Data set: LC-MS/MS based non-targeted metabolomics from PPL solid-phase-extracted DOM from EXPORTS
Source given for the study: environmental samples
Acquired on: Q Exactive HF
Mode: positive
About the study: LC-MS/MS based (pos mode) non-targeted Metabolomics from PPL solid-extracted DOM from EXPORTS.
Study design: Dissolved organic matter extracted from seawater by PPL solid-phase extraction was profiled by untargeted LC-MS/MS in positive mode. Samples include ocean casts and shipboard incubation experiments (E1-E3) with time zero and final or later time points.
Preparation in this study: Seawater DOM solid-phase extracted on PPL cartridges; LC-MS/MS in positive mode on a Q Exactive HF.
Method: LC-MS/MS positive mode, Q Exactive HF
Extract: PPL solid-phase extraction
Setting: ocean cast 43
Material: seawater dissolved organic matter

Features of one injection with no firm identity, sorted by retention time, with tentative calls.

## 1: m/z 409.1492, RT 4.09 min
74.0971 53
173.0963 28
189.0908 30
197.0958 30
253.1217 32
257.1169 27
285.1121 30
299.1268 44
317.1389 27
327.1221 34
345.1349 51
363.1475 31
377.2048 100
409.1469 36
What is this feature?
Likely formula C20H24O9 ([M+H]+, ion C20H25O9+).
Peak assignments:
- 173.0963 C12H13O+
- 189.0908 C12H13O2+
- 197.0958 C14H13O+
- 317.1389 C18H21O5+ (C2H4O4 lost)
- 345.1349 C19H21O6+ (CH2O2 + H2O lost)
- 409.1469 precursor
Structure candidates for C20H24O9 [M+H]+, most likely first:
- 20% Eurycomanone, C=C1C(O)C2(O)OCC34C(CC5C(C)=CC(=O)C(O)C5(C)C23)OC(=O)C(O)C14O
- 11% CC1=CC(=O)C(O)C2(C)C1CC1OC(=O)C(O)C3(O)C(C)C4(O)C(=O)OCC13C42
- 7% CC1C(=O)OC2C(O)C34C5CC(C(C)(C)C)C36CC(=O)OC6OC4(C(=O)O5)C12O
- 4% CC1C(=O)OC2CC34C5OC(=O)C3(OC3OC(=O)C(O)C34C(C(C)(C)C)C5O)C21
- 58% not listed

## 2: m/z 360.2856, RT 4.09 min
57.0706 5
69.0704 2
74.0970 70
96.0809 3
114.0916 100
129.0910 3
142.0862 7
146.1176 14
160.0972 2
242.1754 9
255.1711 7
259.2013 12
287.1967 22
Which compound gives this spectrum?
Ranked ion formulas (unconfirmed): C18H38N3O4+ (score 0.66, explains 67%). Top candidate: [M+H]+ of C18H37N3O4. Under C18H38N3O4+: peaks explained: 287.1967 C14H27N2O4+, 242.1754 C13H24NO3+, 146.1176 C7H16NO2+, 142.0862 C7H12NO2+, 114.0916 C6H12NO+, 74.0970 C4H12N+, 57.0706 C4H9+.

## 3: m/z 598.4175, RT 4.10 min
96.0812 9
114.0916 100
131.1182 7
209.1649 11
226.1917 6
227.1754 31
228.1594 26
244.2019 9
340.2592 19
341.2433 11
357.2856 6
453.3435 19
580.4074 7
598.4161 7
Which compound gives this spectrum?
Likely formula C30H55N5O7 ([M+H]+, ion C30H56N5O7+). Likely class: Fatty Acyls.
Peak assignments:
- 96.0812 C6H10N+
- 114.0916 C6H12NO+
- 131.1182 C6H15N2O+
- 209.1649 C12H21N2O+
- 226.1917 C12H24N3O+
- 227.1754 C12H23N2O2+
- 228.1594 C12H22NO3+
- 244.2019 C12H26N3O2+
- 341.2433 C16H31N5O3+•
- 580.4074 C30H54N5O6+ (H2O lost)
- 598.4161 precursor
Structure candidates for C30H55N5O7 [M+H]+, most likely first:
- 10% NC(=O)CCCCCNC(=O)CCCCCNC(=O)CCCCCNC(=O)CCCCCNC(=O)CCCCC(=O)O (in silico)
- 90% not listed

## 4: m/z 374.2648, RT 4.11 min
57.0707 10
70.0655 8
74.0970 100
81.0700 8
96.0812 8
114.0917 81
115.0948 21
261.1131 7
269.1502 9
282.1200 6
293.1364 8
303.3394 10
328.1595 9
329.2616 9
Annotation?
Best ion formula, uncertain: C18H36N3O5+. Another ion of the same compound would help confirm this.
Peak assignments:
- 57.0707 C4H9+
- 70.0655 C4H8N+
- 74.0970 C4H12N+
- 81.0700 C6H9+
- 96.0812 C6H10N+
- 114.0917 C6H12NO+

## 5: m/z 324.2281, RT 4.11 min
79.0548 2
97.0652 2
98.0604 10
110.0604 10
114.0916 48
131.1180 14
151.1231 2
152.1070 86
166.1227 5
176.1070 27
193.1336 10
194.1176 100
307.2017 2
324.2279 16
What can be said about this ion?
Likely formula C17H29N3O3 ([M+H]+, ion C17H30N3O3+).
Peak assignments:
- 98.0604 C5H8NO+
- 110.0604 C6H8NO+
- 114.0916 C6H12NO+
- 131.1180 C6H15N2O+
- 152.1070 C9H14NO+
- 166.1227 C10H16NO+
- 176.1070 C11H14NO+
- 193.1336 C11H17N2O+
- 194.1176 C11H16NO2+
- 324.2279 precursor

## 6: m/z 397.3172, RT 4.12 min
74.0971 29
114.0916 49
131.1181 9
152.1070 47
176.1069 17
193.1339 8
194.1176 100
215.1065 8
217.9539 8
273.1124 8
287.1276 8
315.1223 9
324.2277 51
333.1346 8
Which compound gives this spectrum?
Low-mass fragments fit 131.1181 C6H15N2O+, 114.0916 C6H12NO+, 74.0971 C4H12N+.

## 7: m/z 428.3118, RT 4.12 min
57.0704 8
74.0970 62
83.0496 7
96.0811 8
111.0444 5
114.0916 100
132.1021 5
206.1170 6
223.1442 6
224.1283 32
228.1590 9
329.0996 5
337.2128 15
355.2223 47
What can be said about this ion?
Best ion formula, uncertain: C22H42N3O5+.
Peak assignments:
- 57.0704 C4H9+
- 74.0970 C4H12N+
- 83.0496 C5H7O+
- 96.0811 C6H10N+
- 111.0444 C6H7O2+
- 114.0916 C6H12NO+
- 132.1021 C6H14NO2+
- 223.1442 C12H19N2O2+
- 224.1283 C12H18NO3+

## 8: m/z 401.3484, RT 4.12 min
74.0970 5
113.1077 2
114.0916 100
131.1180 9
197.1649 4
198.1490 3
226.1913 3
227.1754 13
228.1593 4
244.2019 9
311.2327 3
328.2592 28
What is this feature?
Low-mass fragments fit 131.1180 C6H15N2O+, 114.0916 C6H12NO+. Ranked ion formulas (unconfirmed): C21H45N4O3+ (score 0.11, explains 56%).
